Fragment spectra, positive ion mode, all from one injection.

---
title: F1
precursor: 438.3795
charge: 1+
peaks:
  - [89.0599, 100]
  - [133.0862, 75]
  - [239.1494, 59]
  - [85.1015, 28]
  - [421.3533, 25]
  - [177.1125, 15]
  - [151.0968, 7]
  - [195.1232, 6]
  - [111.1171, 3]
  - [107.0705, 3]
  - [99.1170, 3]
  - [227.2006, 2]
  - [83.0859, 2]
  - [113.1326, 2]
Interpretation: Fragments with one fitting formula: 151.0968 C6H15O4+, 133.0862 C6H13O3+, 89.0599 C4H9O2+, 85.1015 C6H13+. RT = 655 s

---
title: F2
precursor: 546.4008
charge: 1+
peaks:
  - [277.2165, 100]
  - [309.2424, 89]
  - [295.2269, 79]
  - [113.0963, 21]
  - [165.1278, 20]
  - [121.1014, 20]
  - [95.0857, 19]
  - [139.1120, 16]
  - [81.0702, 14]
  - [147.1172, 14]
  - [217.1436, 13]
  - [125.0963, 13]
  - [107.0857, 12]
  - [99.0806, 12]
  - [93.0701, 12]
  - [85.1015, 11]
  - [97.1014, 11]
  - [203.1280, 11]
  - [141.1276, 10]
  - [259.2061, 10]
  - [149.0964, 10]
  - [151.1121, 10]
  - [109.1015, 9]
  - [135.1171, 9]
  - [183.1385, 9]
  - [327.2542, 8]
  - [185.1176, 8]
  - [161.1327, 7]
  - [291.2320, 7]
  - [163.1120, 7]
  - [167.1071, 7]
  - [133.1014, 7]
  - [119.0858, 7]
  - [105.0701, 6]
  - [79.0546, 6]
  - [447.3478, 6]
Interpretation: Fragments with one fitting formula: 165.1278 C11H17O+, 147.1172 C11H15+, 139.1120 C9H15O+, 125.0963 C8H13O+, 121.1014 C9H13+, 113.0963 C7H13O+, 95.0857 C7H11+, 81.0702 C6H9+. RT = 656 s

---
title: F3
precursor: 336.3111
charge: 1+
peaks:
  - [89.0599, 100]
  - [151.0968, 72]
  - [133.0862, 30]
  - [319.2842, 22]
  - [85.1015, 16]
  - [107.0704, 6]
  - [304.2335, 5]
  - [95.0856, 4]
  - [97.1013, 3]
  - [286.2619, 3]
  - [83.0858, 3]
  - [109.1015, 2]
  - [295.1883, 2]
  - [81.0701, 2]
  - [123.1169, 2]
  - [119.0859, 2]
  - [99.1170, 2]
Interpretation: Fragments with one fitting formula: 151.0968 C6H15O4+, 133.0862 C6H13O3+, 107.0704 C4H11O3+, 89.0599 C4H9O2+, 85.1015 C6H13+. RT = 656 s

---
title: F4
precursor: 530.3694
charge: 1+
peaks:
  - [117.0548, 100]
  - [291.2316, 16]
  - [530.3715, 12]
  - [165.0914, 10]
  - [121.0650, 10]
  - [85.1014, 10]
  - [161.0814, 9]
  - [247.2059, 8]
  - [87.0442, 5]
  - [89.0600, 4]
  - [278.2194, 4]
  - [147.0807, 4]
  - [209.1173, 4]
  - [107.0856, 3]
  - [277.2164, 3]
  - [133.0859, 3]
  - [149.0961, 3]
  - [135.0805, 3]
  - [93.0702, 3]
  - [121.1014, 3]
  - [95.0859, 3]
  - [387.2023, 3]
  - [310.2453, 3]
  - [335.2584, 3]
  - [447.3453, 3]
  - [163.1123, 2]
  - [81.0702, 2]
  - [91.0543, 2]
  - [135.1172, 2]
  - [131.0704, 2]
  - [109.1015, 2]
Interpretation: Fragments with one fitting formula: 165.0914 C10H13O2+, 161.0814 C7H13O4+, 121.0650 C8H9O+, 117.0548 C5H9O3+, 87.0442 C4H7O2+, 85.1014 C6H13+. RT = 657 s

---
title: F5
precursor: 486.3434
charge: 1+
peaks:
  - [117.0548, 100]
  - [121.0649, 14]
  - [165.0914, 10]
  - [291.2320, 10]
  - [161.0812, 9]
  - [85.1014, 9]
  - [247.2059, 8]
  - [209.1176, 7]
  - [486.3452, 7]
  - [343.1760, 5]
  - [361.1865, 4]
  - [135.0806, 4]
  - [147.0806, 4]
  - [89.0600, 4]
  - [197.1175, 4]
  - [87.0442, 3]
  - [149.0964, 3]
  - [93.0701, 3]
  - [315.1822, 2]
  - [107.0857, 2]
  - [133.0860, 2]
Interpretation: Fragments with one fitting formula: 165.0914 C10H13O2+, 161.0812 C7H13O4+, 121.0649 C8H9O+, 117.0548 C5H9O3+, 85.1014 C6H13+. RT = 658 s

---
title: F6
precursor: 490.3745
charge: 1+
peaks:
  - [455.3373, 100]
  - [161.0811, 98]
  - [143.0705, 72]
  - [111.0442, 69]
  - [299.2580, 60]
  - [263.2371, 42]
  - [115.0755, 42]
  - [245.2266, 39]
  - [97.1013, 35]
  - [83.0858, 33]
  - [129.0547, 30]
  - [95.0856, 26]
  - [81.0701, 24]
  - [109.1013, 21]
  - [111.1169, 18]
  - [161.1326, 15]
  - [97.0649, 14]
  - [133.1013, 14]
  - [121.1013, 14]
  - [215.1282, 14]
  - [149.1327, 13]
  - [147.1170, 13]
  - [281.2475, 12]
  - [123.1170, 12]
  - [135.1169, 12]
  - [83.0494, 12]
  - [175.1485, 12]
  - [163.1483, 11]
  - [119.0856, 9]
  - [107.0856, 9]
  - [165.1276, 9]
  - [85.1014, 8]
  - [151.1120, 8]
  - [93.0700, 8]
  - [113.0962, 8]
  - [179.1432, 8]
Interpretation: Fragments with one fitting formula: 161.0811 C7H13O4+, 143.0705 C7H11O3+, 129.0547 C6H9O3+, 115.0755 C6H11O2+, 111.0442 C6H7O2+, 97.1013 C7H13+, 95.0856 C7H11+, 83.0858 C6H11+. RT = 658 s

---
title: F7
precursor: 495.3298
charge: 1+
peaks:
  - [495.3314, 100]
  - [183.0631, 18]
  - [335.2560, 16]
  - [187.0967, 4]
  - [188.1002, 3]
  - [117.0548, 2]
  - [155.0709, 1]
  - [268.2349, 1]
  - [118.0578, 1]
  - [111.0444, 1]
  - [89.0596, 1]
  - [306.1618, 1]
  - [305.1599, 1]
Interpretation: Fragments with one fitting formula: 155.0709 C8H11O3+, 117.0548 C5H9O3+. RT = 658 s

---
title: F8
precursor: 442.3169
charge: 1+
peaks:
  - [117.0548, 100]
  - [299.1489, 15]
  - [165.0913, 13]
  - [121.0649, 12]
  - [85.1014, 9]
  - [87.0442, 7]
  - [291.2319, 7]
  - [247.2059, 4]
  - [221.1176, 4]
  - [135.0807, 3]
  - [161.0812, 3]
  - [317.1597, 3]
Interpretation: Fragments with one fitting formula: 121.0649 C8H9O+, 117.0548 C5H9O3+, 87.0442 C4H7O2+, 85.1014 C6H13+. RT = 658 s

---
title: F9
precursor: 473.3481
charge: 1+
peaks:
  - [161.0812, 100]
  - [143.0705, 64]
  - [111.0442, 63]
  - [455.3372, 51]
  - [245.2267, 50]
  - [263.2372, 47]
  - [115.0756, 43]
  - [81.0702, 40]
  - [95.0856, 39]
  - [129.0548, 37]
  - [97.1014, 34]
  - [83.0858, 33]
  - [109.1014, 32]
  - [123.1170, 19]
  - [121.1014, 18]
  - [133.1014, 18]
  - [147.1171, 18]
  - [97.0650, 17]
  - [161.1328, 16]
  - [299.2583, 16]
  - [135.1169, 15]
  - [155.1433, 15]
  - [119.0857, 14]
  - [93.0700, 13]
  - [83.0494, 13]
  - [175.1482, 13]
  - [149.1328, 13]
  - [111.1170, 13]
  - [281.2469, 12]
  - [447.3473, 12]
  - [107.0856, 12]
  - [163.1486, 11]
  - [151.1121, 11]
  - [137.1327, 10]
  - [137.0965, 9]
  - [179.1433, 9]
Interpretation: Fragments with one fitting formula: 161.0812 C7H13O4+, 143.0705 C7H11O3+, 129.0548 C6H9O3+, 115.0756 C6H11O2+, 111.0442 C6H7O2+, 97.1014 C7H13+, 95.0856 C7H11+, 81.0702 C6H9+. RT = 662 s

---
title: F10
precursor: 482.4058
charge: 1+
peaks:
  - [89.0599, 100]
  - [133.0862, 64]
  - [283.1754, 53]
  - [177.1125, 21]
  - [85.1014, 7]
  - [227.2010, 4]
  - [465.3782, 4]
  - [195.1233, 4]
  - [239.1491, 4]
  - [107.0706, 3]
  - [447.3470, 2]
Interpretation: Fragments with one fitting formula: 133.0862 C6H13O3+, 89.0599 C4H9O2+, 85.1014 C6H13+. RT = 663 s

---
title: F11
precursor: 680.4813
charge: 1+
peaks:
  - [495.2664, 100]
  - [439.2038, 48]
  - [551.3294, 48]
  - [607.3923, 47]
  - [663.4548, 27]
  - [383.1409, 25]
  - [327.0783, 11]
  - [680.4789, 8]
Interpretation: No annotation. RT = 664 s

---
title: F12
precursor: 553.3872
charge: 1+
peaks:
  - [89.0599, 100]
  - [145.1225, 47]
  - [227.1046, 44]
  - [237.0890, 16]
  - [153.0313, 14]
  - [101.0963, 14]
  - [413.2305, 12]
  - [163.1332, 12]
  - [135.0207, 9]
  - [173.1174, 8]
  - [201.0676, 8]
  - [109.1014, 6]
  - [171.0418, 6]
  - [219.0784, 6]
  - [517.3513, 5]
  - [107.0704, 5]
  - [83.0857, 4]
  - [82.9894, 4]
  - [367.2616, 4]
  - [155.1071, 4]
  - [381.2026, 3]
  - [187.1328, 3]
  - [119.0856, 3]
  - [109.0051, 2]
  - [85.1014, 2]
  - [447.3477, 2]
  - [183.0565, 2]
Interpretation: Fragments with one fitting formula: 173.1174 C9H17O3+, 163.1332 C8H19O3+, 145.1225 C8H17O2+, 109.1014 C8H13+, 101.0963 C6H13O+, 89.0599 C4H9O2+. RT = 664 s

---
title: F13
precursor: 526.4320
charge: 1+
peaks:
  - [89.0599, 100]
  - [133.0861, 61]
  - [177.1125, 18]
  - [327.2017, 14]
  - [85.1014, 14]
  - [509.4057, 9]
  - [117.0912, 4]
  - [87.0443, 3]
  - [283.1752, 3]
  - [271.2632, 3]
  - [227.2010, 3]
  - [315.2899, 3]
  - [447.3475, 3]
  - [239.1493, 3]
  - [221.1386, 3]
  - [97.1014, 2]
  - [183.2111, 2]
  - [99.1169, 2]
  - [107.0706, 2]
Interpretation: Fragments with one fitting formula: 133.0861 C6H13O3+, 89.0599 C4H9O2+, 85.1014 C6H13+. RT = 665 s

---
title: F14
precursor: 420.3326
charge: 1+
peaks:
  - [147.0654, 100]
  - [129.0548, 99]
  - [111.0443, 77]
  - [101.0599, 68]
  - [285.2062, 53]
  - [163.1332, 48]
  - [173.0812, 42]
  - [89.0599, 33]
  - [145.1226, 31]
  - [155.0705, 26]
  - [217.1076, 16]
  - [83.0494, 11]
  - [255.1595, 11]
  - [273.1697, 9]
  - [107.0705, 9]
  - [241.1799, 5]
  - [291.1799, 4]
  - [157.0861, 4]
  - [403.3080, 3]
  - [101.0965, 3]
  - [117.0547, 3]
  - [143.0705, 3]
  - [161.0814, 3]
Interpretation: Fragments with one fitting formula: 173.0812 C8H13O4+, 163.1332 C8H19O3+, 147.0654 C6H11O4+, 145.1226 C8H17O2+, 129.0548 C6H9O3+, 111.0443 C6H7O2+, 101.0599 C5H9O2+, 89.0599 C4H9O2+. RT = 665 s

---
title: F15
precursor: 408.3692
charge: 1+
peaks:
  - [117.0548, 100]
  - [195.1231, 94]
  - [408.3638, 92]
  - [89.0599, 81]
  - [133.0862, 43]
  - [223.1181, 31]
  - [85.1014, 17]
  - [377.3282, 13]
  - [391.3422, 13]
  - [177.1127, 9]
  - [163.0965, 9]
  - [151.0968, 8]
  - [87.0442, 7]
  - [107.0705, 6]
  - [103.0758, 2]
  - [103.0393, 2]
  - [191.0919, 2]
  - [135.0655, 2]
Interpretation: Fragments with one fitting formula: 151.0968 C6H15O4+, 133.0862 C6H13O3+, 117.0548 C5H9O3+, 107.0705 C4H11O3+, 89.0599 C4H9O2+, 87.0442 C4H7O2+, 85.1014 C6H13+. RT = 666 s

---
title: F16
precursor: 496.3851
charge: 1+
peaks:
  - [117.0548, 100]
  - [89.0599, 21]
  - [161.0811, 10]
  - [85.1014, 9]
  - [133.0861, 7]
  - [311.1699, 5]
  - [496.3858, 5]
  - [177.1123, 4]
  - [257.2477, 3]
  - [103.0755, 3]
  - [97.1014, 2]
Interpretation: Fragments with one fitting formula: 161.0811 C7H13O4+, 133.0861 C6H13O3+, 117.0548 C5H9O3+, 89.0599 C4H9O2+, 85.1014 C6H13+. RT = 667 s

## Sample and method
Source given for the study: environmental samples
Instrument: Q Exactive
Preparation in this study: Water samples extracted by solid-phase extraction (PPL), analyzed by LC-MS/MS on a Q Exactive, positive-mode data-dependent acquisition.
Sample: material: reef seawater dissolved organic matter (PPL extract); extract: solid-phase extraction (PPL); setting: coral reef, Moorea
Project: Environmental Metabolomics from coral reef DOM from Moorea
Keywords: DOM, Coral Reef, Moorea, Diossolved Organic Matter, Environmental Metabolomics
